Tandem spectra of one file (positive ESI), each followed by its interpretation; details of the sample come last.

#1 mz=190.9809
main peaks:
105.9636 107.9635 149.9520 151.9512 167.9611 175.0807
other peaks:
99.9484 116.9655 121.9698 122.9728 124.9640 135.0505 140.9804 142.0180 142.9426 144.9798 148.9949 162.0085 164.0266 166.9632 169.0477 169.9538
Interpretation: Likely inorganic or metal-containing ion. Confidence 0.80. It comes off at 4.4 min.

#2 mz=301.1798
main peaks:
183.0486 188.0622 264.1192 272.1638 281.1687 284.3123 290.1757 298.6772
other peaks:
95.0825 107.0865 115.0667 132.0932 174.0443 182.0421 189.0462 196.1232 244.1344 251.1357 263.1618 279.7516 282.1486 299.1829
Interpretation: No formula scored well. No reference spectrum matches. It comes off at 5.8 min.

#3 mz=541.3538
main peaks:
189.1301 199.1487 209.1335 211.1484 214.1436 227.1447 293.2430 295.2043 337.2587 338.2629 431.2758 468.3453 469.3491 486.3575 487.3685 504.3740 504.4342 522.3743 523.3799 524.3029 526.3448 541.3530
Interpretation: No formula scored well. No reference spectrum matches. It comes off at 5.8 min.

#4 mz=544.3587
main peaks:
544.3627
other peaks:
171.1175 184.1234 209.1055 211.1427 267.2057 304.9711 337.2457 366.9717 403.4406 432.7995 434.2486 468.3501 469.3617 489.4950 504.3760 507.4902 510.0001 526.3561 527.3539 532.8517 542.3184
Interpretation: The ion is C30H51NNaO6+. A better scan would help confirm this. It comes off at 5.8 min.

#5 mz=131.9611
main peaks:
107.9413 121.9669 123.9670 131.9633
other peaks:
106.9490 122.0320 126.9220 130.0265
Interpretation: Likely inorganic or metal-containing ion. A better scan would help confirm this. Confidence 0.73. It comes off at 7.4 min.

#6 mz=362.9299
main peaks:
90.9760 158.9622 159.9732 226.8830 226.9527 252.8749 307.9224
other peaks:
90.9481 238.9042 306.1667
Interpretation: Likely inorganic or metal-containing ion. A better scan would help confirm this. Confidence 0.57. It comes off at 14.6 min.

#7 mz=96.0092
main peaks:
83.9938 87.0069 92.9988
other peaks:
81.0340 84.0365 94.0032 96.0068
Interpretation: No formula scored well. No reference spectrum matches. It comes off at 14.8 min.

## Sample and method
Source: Citrus sinensis
Mass spectrometer: maXis 4G
Preparation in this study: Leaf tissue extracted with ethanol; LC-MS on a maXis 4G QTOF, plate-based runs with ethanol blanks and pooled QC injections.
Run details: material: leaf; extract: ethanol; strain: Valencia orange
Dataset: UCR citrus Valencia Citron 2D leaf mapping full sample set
